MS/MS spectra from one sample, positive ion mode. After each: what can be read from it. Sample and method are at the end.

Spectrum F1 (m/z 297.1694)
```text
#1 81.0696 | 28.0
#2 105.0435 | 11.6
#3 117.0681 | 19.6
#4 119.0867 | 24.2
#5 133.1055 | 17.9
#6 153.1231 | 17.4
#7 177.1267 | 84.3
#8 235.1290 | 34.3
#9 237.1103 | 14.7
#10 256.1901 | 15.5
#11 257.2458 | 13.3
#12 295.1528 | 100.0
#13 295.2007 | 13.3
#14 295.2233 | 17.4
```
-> Ion formula C16H25O5+; adduct and structure open. Retention time: 202 s.

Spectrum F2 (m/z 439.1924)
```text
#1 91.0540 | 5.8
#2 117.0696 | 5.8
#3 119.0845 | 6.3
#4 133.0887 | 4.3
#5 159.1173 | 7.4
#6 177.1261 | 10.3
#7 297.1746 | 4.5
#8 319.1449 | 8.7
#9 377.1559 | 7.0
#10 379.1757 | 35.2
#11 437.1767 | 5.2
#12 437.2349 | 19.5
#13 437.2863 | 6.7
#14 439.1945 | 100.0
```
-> Small ions: 119.0845 C9H11+, 117.0696 C9H9+, 91.0540 C7H7+. Commonly read as 91.0540 (benzyl or tropylium), though other structures fit. No confident formula. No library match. Retention time: 203 s.

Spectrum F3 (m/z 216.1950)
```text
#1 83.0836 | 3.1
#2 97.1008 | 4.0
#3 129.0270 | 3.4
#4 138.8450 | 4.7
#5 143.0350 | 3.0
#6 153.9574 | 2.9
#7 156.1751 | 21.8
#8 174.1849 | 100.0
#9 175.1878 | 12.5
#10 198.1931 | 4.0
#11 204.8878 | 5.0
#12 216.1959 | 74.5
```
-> Ion C12H26NO2+, likely [M+H]+ of C12H25NO2; structure open. This scan alone may not settle the call. (p = 0.80). Retention time: 203 s.
Peak assignments: 97.1008: C7H13+; 174.1849: C10H24NO+; 216.1959: C12H26NO2+ precursor

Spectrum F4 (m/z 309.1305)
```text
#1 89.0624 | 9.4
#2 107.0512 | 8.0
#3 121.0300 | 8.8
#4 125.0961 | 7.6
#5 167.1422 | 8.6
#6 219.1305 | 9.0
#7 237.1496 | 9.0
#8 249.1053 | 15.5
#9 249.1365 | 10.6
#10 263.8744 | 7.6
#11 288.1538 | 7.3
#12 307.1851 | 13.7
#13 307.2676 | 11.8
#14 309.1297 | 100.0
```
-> Best ion formula, uncertain: C14H22NaO6+. This scan alone may not settle the call. Retention time: 203 s.

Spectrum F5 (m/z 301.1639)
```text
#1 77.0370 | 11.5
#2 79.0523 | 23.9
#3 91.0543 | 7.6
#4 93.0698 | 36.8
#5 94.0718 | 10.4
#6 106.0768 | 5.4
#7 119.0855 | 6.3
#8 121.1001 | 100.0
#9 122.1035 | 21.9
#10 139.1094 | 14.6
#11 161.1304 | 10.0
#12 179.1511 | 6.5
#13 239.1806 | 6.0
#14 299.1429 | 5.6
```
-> Ion C15H25O6+, likely [M+H]+ of C15H24O6; structure open. (p = 0.79). Retention time: 203 s.
Peak assignments: 91.0543: C7H7+; 93.0698: C7H9+; 119.0855: C9H11+; 121.1001: C9H13+

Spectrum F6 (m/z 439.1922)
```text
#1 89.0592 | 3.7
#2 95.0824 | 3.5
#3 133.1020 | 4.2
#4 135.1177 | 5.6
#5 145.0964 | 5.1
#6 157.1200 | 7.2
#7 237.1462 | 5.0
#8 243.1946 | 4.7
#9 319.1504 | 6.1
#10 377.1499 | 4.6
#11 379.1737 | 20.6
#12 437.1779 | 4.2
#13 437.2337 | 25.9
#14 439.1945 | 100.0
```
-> Small ions: 145.0964 C6H13N2O2+, 89.0592 C4H9O2+. No confident formula. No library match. Retention time: 204 s.

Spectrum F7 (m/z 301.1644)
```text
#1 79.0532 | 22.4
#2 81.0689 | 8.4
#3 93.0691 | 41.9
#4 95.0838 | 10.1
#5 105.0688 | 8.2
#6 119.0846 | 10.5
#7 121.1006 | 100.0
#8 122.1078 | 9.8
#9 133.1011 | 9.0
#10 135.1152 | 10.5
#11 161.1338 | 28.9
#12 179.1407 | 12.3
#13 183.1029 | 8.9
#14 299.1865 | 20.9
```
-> Best ion formula, uncertain: C15H25O6+. This scan alone may not settle the call. (p = 0.90). Retention time: 205 s.
Peak assignments: 79.0532: C6H7+; 81.0689: C6H9+; 93.0691: C7H9+; 105.0688: C8H9+; 119.0846: C9H11+; 121.1006: C9H13+; 133.1011: C10H13+; 135.1152: C10H15+

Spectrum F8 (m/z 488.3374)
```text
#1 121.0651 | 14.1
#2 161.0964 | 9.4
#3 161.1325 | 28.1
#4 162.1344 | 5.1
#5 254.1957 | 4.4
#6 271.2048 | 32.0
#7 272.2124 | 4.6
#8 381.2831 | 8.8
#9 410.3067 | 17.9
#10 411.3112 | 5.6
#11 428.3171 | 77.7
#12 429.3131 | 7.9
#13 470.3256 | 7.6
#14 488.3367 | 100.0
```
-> Best ion formula, uncertain: C29H46NO5+. This scan alone may not settle the call. Retention time: 206 s.

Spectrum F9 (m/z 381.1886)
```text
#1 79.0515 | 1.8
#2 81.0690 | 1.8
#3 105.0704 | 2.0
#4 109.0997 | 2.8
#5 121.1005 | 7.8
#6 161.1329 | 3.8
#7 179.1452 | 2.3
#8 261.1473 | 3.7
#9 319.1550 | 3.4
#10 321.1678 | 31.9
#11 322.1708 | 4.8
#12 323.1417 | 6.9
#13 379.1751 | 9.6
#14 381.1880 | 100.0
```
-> Ion C18H30NaO7+, likely [M+Na]+ of C18H30O7; structure open. This scan alone may not settle the call. (p = 0.93). Retention time: 208 s.
Peak assignments: 81.0690: C6H9+; 109.0997: C8H13+; 121.1005: C9H13+; 261.1473: C16H21O3+; 321.1678: C18H25O5+; 381.1880: C18H30NaO7+ precursor

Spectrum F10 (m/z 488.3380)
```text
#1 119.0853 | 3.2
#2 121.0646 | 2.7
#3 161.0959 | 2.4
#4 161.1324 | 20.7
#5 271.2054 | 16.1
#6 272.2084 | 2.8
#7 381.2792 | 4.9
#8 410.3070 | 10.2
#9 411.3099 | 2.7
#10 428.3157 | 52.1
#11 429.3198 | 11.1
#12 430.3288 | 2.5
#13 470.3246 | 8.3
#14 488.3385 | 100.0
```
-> Mass differences fit H2O to 470.3246, C2H4O2 to 428.3157. Small ions: 161.1324 C12H17+, 121.0646 C8H9O+, 119.0853 C9H11+. No confident formula. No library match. Retention time: 208 s.

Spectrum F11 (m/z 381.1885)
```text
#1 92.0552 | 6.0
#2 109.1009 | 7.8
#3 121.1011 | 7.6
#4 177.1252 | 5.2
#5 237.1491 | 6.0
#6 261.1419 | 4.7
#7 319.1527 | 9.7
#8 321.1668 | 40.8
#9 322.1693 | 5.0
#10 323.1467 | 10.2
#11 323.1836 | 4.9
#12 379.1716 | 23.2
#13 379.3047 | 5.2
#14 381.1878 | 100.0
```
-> Best ion formula, uncertain: C18H30NaO7+. Retention time: 209 s.

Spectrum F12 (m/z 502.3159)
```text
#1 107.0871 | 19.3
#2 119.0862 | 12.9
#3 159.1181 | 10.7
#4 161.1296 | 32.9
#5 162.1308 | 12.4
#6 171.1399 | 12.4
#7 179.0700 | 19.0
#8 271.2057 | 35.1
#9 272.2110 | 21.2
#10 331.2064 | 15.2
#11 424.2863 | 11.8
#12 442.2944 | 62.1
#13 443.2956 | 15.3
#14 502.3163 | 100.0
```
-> Best ion formula, uncertain: C29H44NO6+. Retention time: 210 s.

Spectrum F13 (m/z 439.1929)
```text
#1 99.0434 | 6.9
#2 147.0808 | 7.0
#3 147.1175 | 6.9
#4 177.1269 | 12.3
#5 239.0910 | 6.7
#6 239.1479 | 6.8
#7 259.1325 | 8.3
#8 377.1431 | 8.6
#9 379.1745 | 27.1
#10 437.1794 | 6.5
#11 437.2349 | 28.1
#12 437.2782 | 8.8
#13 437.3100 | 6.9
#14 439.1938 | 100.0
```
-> Best ion formula, uncertain: C20H32NaO9+. Retention time: 210 s.

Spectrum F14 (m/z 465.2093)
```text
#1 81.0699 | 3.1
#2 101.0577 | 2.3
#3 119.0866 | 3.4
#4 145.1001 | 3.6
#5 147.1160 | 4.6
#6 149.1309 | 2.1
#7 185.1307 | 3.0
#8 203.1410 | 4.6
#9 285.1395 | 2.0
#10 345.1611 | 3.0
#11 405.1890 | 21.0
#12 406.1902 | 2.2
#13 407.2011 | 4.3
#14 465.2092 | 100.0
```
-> Best ion formula, uncertain: C22H34NaO9+. (p = 0.63). Retention time: 210 s.
Peak assignments: 81.0699: C6H9+; 145.1001: C11H13+; 147.1160: C11H15+; 149.1309: C11H17+; 185.1307: C14H17+; 203.1410: C14H19O+; 405.1890: C22H29O7+; 407.2011: C20H32NaO7+; 465.2092: C22H34NaO9+ precursor

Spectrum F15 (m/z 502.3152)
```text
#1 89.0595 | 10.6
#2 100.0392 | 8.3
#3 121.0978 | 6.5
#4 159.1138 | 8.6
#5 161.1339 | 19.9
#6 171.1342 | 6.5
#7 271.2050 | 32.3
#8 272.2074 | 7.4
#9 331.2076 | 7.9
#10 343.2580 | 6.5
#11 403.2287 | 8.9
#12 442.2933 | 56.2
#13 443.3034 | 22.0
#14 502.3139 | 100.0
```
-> Mass differences fit C2H4O2 to 442.2933. Small ions: 100.0392 C4H6NO2+, 89.0595 C4H9O2+. Commonly read as 89.0595 (polyethylene glycol unit), though other structures fit. No confident formula. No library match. Retention time: 211 s.

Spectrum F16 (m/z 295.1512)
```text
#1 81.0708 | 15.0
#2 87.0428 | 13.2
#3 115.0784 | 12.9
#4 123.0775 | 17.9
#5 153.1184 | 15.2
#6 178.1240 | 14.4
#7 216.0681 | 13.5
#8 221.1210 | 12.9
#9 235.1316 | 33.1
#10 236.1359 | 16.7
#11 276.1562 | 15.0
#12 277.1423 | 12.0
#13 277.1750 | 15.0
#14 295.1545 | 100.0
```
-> Small ions: 87.0428 C4H7O2+. No confident formula. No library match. Retention time: 211 s.

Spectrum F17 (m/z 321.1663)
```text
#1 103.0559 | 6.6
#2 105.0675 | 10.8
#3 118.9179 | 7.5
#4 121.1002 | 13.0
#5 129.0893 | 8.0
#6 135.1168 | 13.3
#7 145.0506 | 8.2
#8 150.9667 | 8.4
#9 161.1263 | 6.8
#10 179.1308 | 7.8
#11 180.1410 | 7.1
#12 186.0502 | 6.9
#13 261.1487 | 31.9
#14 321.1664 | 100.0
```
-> Best ion formula, uncertain: C16H26NaO5+. Retention time: 212 s.

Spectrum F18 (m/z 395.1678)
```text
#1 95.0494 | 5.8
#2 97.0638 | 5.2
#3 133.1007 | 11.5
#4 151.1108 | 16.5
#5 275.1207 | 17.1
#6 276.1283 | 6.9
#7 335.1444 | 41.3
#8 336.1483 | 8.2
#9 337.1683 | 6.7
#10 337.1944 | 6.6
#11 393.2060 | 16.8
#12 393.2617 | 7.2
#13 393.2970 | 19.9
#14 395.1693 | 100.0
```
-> Mass differences fit C2H4O2 to 335.1444. Small ions: 133.1007 C10H13+, 95.0494 C6H7O+. No confident formula. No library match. Retention time: 213 s.

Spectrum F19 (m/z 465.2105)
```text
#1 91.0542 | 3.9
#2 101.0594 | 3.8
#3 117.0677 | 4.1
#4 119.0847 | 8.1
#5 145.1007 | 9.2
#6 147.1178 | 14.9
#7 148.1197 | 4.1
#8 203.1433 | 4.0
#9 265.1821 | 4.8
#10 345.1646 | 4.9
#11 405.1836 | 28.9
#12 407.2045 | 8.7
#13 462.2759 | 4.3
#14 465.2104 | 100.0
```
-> Small ions: 145.1007 C11H13+, 119.0847 C9H11+, 101.0594 C5H9O2+, 91.0542 C7H7+. No confident formula. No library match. Retention time: 213 s.

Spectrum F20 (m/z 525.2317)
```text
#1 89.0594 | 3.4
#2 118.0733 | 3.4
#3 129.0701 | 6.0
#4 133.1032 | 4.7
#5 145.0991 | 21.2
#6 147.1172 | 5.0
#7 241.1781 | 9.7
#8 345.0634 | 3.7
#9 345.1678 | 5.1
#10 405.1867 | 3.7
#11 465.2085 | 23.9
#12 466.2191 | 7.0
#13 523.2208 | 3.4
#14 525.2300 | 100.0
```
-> Best ion formula, uncertain: C24H38NaO11+. This scan alone may not settle the call. (p = 0.79). Retention time: 213 s.
Peak assignments: 89.0594: C4H9O2+; 129.0701: C10H9+; 241.1781: C14H25O3+; 466.2191: C24H34O9+•; 525.2300: C24H38NaO11+ precursor

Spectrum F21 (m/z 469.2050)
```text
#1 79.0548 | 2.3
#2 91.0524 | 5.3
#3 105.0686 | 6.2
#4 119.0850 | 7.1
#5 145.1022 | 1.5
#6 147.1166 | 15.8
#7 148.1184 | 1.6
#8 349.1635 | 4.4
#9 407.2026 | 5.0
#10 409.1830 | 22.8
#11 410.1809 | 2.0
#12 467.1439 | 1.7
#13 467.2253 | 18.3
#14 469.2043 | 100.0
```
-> Best ion formula, uncertain: C21H34NaO10+. This scan alone may not settle the call. (p = 0.55). Retention time: 215 s.
Peak assignments: 105.0686: C8H9+; 119.0850: C9H11+; 147.1166: C11H15+; 349.1635: C19H25O6+; 407.2026: C20H32NaO7+; 469.2043: C21H34NaO10+ precursor

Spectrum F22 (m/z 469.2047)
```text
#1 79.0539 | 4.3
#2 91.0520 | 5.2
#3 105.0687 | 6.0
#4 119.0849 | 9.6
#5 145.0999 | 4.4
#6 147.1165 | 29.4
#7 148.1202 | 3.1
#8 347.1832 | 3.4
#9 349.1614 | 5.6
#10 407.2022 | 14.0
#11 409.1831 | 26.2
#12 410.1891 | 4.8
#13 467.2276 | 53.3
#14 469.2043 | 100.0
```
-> Ion C21H34NaO10+, likely [M+Na]+ of C21H34O10; structure open. This scan alone may not settle the call. (p = 0.78). Retention time: 216 s.
Peak assignments: 79.0539: C6H7+; 105.0687: C8H9+; 119.0849: C9H11+; 145.0999: C11H13+; 147.1165: C11H15+; 347.1832: C20H27O5+; 407.2022: C20H32NaO7+; 469.2043: C21H34NaO10+ precursor

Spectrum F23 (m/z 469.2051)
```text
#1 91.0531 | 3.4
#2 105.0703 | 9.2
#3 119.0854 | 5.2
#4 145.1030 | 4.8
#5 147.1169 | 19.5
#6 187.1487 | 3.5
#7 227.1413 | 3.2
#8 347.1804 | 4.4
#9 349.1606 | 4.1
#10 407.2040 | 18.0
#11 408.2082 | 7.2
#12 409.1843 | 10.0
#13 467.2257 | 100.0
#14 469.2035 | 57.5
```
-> Best ion formula, uncertain: C21H34NaO10+. This scan alone may not settle the call. Retention time: 217 s.

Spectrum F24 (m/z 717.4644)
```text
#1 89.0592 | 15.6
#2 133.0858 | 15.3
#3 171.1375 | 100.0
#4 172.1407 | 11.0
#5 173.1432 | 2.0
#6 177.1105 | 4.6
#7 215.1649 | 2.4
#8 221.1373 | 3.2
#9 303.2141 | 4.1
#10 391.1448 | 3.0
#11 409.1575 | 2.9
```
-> Likely CCCCCCCC(=O)OCCOCCOCCOCCOCCOCCOCCOCCOCCOCCOCCOCCOCCO (C34H68O15, [M+H]+). Class: Fatty Acyls. (p = 0.74). Retention time: 228 s.
Chance of each structure for C34H68O15 [M+H]+: CCCCCCCC(=O)OCCOCCOCCOCCOCCOCCOCCOCCOCCOCCOCCOCCOCCO (74%); something else (26%)
Peak assignments: 89.0592: C4H9O2+ (piece *CCOCCO); 133.0858: C6H13O3+ (piece *CCOCCOCCO); 171.1375: C10H19O2+ (piece *CCOC(=O)CCCCCCC); 177.1105: C8H17O4+ (piece *CCOCCOCCOCCO); 303.2141: C16H31O5+ (piece *CCOCCOCCOCCOC(=O)CCCCCCC)

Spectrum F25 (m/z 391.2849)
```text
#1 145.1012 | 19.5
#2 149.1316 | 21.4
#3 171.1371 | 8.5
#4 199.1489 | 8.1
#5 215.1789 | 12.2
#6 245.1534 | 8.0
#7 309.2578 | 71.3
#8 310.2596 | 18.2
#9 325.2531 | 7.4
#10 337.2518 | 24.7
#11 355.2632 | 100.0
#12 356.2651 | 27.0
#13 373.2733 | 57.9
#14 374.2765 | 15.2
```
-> Tentatively 12-Ketolithocholic acid, CC(CCC(=O)O)C1CCC2C3CCC4CC(O)CCC4(C)C3CC(=O)C12C (C24H38O4, [M+H]+). Retention time: 229 s.

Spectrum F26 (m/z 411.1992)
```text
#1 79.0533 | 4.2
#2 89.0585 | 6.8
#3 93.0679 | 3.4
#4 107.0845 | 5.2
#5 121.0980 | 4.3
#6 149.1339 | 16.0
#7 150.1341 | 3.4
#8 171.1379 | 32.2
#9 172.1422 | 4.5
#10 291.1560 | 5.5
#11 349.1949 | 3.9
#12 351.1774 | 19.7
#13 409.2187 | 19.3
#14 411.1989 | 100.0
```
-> Best ion formula, uncertain: C19H32NaO8+. (p = 0.82). Retention time: 229 s.
Peak assignments: 79.0533: C6H7+; 89.0585: C4H9O2+; 107.0845: C8H11+; 171.1379: C10H19O2+; 349.1949: C18H30NaO5+; 411.1989: C19H32NaO8+ precursor

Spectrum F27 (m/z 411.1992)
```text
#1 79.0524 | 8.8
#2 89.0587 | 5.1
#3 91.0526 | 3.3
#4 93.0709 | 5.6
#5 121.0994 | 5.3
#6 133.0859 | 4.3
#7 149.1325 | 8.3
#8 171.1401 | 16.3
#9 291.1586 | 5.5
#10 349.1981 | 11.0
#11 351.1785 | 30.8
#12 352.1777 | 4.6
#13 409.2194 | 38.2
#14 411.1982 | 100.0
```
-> Ion C19H32NaO8+, likely [M+Na]+ of C19H32O8; structure open. Retention time: 230 s.

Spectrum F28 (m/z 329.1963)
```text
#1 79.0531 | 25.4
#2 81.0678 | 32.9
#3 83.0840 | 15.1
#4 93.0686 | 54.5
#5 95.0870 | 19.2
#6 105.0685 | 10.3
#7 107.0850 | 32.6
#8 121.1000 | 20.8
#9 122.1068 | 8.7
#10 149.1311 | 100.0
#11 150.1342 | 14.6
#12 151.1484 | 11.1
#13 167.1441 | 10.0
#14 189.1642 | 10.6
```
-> Ion C17H29O6+, likely [M+H]+ of C17H28O6; structure open. Class: Carboxylic acids and derivatives. This scan alone may not settle the call. (p = 0.84). Retention time: 230 s.
Peak assignments: 79.0531: C6H7+; 93.0686: C7H9+; 105.0685: C8H9+; 107.0850: C8H11+; 121.1000: C9H13+; 149.1311: C11H17+

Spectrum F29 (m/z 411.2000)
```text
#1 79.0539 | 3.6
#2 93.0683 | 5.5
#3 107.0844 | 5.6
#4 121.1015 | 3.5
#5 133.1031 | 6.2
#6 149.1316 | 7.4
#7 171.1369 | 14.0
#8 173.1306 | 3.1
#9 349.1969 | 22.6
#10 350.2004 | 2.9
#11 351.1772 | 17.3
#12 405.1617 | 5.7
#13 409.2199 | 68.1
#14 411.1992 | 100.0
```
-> Mass differences fit C2H4O2 to 351.1772. Small ions: 149.1316 C11H17+, 107.0844 C8H11+, 79.0539 C6H7+. No confident formula. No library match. Retention time: 231 s.

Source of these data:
Sample origin: Homo sapiens
Acquired on: maXis
Study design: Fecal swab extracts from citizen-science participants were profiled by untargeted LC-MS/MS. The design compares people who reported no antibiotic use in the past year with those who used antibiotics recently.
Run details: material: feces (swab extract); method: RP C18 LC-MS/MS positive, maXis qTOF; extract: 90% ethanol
Title: AMG 500 antibiotics 09222016
